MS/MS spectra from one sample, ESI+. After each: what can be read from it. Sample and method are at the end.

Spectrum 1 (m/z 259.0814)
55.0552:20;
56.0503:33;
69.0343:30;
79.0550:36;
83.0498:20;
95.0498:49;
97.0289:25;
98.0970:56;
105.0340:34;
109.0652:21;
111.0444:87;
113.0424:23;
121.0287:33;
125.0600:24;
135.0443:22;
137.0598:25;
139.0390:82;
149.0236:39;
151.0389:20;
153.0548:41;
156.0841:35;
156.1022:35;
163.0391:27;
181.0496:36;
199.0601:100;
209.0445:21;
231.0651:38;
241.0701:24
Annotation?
Likely formula C11H14O7 ([M+H]+, ion C11H15O7+). Estimated probability 0.87. Energy setting: 27.5.
Possible structures for C11H14O7 [M+H]+ (probability): COC(=O)C=C1C2OC(C1C(=O)OC)C(O)C2O: 0.05 | COC(=O)C1=COC(=O)C2C1C(O)C(O)C2(C)O: 0.03 | COC(=O)C1C(O)OC2(O)OCC3C4OC4C1C32: 0.03 | other: 0.89
Peaks: 241.0701 C11H13O6+ (H2O lost) | 209.0445 C10H9O5+ (CH6O2 lost) | 199.0601 C9H11O5+ (C2H4O2 lost) | 181.0496 C9H9O4+ (C2H6O3 lost) | 163.0391 C9H7O3+ (C2H8O4 lost) | 153.0548 C8H9O3+ | 151.0389 C8H7O3+ | 149.0236 C8H5O3+ | 139.0390 C7H7O3+ | 137.0598 C8H9O2+ | 135.0443 C8H7O2+ | 125.0600 C7H9O2+ | 121.0287 C7H5O2+ | 111.0444 C6H7O2+ | 109.0652 C7H9O+ | 105.0340 C7H5O+ | 97.0289 C5H5O2+ | 95.0498 C6H7O+ | 83.0498 C5H7O+ | 79.0550 C6H7+ | 69.0343 C4H5O+ | 55.0552 C4H7+

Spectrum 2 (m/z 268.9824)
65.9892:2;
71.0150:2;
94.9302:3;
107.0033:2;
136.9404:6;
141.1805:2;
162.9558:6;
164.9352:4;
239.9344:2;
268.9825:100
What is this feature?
Reads as inorganic or metal-containing ion. Estimated probability 0.65. Energy setting: 27.5.

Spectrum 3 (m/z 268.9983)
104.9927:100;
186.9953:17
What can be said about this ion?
Likely salt cluster ion: C6H9O6Na4+. Estimated probability 0.97. Energy setting: 27.5.

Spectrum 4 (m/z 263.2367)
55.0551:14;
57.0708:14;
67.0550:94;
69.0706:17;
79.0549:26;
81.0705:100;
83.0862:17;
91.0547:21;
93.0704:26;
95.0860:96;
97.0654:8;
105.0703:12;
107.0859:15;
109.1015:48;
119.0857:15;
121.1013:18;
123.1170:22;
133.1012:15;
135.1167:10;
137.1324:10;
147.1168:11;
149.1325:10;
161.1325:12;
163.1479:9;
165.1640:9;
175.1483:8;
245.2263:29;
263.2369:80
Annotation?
Composition C18H31O+; not identified further. Class: Fatty Acyls. Estimated probability 1.00. Energy setting: 27.5.
Peaks: 263.2369 C18H31O+ precursor | 245.2263 C18H29+ (H2O lost) | 175.1483 C13H19+ (C5H12O lost) | 165.1640 C12H21+ (C6H10O lost) | 163.1479 C12H19+ | 161.1325 C12H17+ | 149.1325 C11H17+ | 147.1168 C11H15+ | 137.1324 C10H17+ | 135.1167 C10H15+ | 133.1012 C10H13+ | 123.1170 C9H15+ | 121.1013 C9H13+ | 119.0857 C9H11+ | 109.1015 C8H13+ | 107.0859 C8H11+ | 105.0703 C8H9+ | 97.0654 C6H9O+ | 95.0860 C7H11+ | 93.0704 C7H9+ | 91.0547 C7H7+ | 83.0862 C6H11+ | 81.0705 C6H9+ | 79.0549 C6H7+ | 69.0706 C5H9+ | 67.0550 C5H7+ | 57.0708 C4H9+ | 55.0551 C4H7+

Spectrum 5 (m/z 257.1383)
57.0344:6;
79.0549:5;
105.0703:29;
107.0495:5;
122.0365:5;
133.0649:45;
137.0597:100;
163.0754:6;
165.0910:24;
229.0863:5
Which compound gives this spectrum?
[M+H]+ of C13H20O5; best candidate, uncertain: 2-[4-(3-Hydroxypropyl)-2-methoxyphenoxy]-1,3-propanediol, COc1cc(CCCO)ccc1OC(CO)CO. Estimated probability 0.63. Energy setting: 27.5.
Possible structures for C13H20O5 [M+H]+ (probability): 2-[4-(3-Hydroxypropyl)-2-methoxyphenoxy]-1,3-propanediol, COc1cc(CCCO)ccc1OC(CO)CO: 0.63 | other: 0.37
Peaks: 165.0910 C10H13O2+ (C3H8O3 lost) | 163.0754 C10H11O2+ (C3H10O3 lost) | 137.0597 C8H9O2+ | 133.0649 C9H9O+ | 107.0495 C7H7O+ | 105.0703 C8H9+ | 79.0549 C6H7+ | 57.0344 C3H5O+

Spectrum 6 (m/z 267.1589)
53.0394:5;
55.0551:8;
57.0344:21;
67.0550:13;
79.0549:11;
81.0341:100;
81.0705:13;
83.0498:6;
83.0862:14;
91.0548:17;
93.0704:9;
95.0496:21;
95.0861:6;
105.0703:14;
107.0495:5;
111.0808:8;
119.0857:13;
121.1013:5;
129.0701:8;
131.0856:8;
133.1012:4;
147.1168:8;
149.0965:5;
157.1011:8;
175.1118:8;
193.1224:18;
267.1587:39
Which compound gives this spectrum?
Likely formula C15H22O4 ([M+H]+, ion C15H23O4+). Estimated probability 0.75. Energy setting: 27.5.
Possible structures for C15H22O4 [M+H]+ (probability): O=C(CCCCCCCc1ccco1)OCC1CO1 (in silico): 0.14 | other: 0.86
Peaks: 267.1587 C15H23O4+ precursor | 193.1224 C12H17O2+ (C3H6O2 lost) | 175.1118 C12H15O+ (C3H8O3 lost) | 157.1011 C12H13+ | 149.0965 C10H13O+ | 147.1168 C11H15+ | 133.1012 C10H13+ | 131.0856 C10H11+ | 129.0701 C10H9+ | 121.1013 C9H13+ | 119.0857 C9H11+ | 111.0808 C7H11O+ | 107.0495 C7H7O+ | 105.0703 C8H9+ | 95.0861 C7H11+ | 95.0496 C6H7O+ | 93.0704 C7H9+ | 91.0548 C7H7+ | 83.0862 C6H11+ | 83.0498 C5H7O+ | 81.0705 C6H9+ | 81.0341 C5H5O+ | 79.0549 C6H7+ | 67.0550 C5H7+ | 57.0344 C3H5O+ | 55.0551 C4H7+ | 53.0394 C4H5+

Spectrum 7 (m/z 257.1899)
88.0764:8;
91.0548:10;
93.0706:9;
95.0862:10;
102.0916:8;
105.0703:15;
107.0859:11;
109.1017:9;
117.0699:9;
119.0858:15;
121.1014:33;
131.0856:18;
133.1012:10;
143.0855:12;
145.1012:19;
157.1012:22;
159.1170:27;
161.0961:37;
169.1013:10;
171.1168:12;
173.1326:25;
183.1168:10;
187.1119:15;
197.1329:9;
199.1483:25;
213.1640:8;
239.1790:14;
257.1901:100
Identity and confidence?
Precursor loses H2O to 239.1790. Low-mass fragments fit 173.1326 C13H17+, 171.1168 C13H15+, 169.1013 C13H13+, 159.1170 C12H15+, 157.1012 C12H13+, 145.1012 C11H13+, 143.0855 C11H11+, 133.1012 C10H13+, 131.0856 C10H11+, 121.1014 C9H13+, 119.0858 C9H11+, 117.0699 C9H9+, 109.1017 C8H13+, 107.0859 C8H11+, 105.0703 C8H9+, 95.0862 C7H11+, 93.0706 C7H9+, 91.0548 C7H7+. Possible markers: 91.0548 (benzyl or tropylium). Energy setting: 27.5.

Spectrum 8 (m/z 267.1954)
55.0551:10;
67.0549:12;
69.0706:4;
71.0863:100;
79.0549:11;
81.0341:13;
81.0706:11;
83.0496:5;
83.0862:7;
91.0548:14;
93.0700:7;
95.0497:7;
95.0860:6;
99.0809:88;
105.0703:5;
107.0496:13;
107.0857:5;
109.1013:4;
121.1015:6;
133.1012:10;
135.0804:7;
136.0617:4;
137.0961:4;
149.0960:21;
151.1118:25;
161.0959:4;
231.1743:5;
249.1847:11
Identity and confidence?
A weak lead: FA 16:3;O, C16H26O3, [M+H]+. Estimated probability 0.58. Energy setting: 27.5.
Peaks: 249.1847 C16H25O2+ (H2O lost) | 231.1743 C16H23O+ (2 H2O lost) | 151.1118 C10H15O+ | 149.0960 C10H13O+ | 137.0961 C9H13O+ | 135.0804 C9H11O+ | 133.1012 C10H13+ | 121.1015 C9H13+ | 109.1013 C8H13+ | 107.0857 C8H11+ | 107.0496 C7H7O+ | 105.0703 C8H9+ | 99.0809 C6H11O+ | 95.0860 C7H11+ | 95.0497 C6H7O+ | 93.0700 C7H9+ | 91.0548 C7H7+ | 83.0862 C6H11+ | 83.0496 C5H7O+ | 81.0706 C6H9+ | 81.0341 C5H5O+ | 79.0549 C6H7+ | 71.0863 C5H11+ | 69.0706 C5H9+ | 67.0549 C5H7+ | 55.0551 C4H7+

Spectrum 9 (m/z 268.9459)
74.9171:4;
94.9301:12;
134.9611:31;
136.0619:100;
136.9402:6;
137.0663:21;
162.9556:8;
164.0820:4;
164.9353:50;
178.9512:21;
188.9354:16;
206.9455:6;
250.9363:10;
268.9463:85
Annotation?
Precursor loses H2O to 250.9363. Energy setting: 27.5.

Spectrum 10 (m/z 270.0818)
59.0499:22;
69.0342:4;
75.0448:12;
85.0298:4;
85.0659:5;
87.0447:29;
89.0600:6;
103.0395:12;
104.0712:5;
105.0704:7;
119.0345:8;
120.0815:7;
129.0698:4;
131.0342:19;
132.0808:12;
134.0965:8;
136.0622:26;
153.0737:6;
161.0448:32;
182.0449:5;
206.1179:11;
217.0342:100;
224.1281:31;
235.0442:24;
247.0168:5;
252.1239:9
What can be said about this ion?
Likely formula C8H12O9 ([M+NH4]+, ion C8H16NO9+). Estimated probability 0.77. Energy setting: 27.5.
Peaks: 235.0442 C8H11O8+ (H2O + NH3 lost) | 217.0342 C8H9O7+ (2 H2O + NH3 lost) | 161.0448 C6H9O5+ | 131.0342 C5H7O4+ | 119.0345 C4H7O4+ | 103.0395 C4H7O3+ | 89.0600 C4H9O2+ | 87.0447 C4H7O2+ | 85.0659 C5H9O+ | 75.0448 C3H7O2+ | 69.0342 C4H5O+ | 59.0499 C3H7O+

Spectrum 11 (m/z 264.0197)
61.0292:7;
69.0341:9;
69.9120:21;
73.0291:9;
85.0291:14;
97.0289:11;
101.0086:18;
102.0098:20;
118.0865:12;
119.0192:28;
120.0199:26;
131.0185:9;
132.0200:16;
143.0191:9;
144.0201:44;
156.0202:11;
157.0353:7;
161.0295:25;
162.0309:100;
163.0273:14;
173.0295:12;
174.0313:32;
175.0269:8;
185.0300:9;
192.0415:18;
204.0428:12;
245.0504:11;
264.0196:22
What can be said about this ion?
Low-mass fragments fit 97.0289 C5H5O2+, 85.0291 C4H5O2+, 69.0341 C4H5O+. Energy setting: 27.5.

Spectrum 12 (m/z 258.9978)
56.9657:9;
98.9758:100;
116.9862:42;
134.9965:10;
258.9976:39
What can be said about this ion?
Reads as inorganic or metal-containing ion. Estimated probability 0.80. Energy setting: 27.5.

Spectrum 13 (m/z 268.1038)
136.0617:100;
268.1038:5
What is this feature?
Likely Adenosine, Nc1ncnc2c1ncn2C1OC(CO)C(O)C1O (C10H13N5O4, [M+H]+). Estimated probability 0.75. Energy setting: 27.5.
Possible structures for C10H13N5O4 [M+H]+ (probability): Adenosine, Nc1ncnc2c1ncn2C1OC(CO)C(O)C1O: 0.75 | other: 0.25
Peaks: 268.1038 C10H14N5O4+ precursor | 136.0617 C5H6N5+ protonated adenine

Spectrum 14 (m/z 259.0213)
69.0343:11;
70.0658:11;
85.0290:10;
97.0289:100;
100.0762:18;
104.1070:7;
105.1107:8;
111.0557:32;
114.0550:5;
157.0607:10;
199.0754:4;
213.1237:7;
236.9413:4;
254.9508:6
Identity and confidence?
Low-mass fragments fit 111.0557 C5H7N2O+, 97.0289 C5H5O2+, 85.0290 C4H5O2+. Energy setting: 27.5.

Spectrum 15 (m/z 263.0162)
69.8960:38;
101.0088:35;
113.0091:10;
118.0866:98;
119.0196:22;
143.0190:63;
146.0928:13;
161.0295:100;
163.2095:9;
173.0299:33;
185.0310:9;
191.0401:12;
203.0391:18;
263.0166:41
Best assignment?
Unknown. Energy setting: 27.5.

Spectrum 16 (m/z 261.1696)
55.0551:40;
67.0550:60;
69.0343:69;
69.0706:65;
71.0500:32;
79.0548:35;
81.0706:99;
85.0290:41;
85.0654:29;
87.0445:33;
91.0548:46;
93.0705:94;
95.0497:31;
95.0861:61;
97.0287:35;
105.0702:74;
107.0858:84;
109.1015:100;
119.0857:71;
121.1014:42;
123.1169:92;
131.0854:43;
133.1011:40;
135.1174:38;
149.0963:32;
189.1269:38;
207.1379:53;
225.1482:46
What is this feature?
Precursor loses 2 H2O to 225.1482, 3 H2O to 207.1379. Low-mass fragments fit 135.1174 C10H15+, 123.1169 C9H15+, 109.1015 C8H13+, 95.0861 C7H11+, 93.0705 C7H9+, 91.0548 C7H7+, 87.0445 C4H7O2+, 85.0654 C5H9O+, 85.0290 C4H5O2+, 79.0548 C6H7+. Possible markers: 91.0548 (benzyl or tropylium). Energy setting: 27.5.

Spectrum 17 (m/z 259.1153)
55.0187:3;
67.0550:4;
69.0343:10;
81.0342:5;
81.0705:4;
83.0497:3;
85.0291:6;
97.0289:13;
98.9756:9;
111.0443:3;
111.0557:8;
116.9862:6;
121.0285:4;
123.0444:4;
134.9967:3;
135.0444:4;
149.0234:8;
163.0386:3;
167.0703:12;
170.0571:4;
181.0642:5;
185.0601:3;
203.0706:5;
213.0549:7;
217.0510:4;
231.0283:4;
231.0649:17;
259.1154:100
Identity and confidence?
Low-mass fragments fit 111.0557 C5H7N2O+, 83.0497 C5H7O+, 81.0705 C6H9+, 81.0342 C5H5O+. Energy setting: 27.5.

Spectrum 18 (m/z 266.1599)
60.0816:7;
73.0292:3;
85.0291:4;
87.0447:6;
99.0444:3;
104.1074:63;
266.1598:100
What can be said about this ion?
Tentatively C[N+](C)(C)CCOC1OC(CO)C(O)C(O)C1O or a related isomer (C11H24NO6, [M]+). Estimated probability 0.51. Energy setting: 27.5.
Possible structures for C11H24NO6 [M]+ (probability): C[N+](C)(C)CCOC1OC(CO)C(O)C(O)C1O: 0.51 | C[N+](C)(C)CCOCC1OC(O)C(O)C(O)C1O: 0.07 | other: 0.42
Peaks: 266.1598 C11H24NO6+ precursor | 104.1074 C5H14NO+ | 99.0444 C5H7O2+ | 87.0447 C4H7O2+ | 85.0291 C4H5O2+ | 73.0292 C3H5O2+ | 60.0816 C3H10N+

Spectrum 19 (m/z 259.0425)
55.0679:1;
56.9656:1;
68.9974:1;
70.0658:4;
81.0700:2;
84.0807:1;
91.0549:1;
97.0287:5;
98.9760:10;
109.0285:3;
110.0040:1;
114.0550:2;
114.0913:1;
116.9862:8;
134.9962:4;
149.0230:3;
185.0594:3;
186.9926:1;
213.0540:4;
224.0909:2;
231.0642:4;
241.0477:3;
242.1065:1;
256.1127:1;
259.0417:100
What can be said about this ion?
Low-mass fragments fit 109.0285 C6H5O2+, 97.0287 C5H5O2+, 91.0549 C7H7+. Possible markers: 91.0549 (benzyl or tropylium). Energy setting: 27.5.

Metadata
Organism listed for the study: Callistemon rigidus
Instrument: Q Exactive
Dataset: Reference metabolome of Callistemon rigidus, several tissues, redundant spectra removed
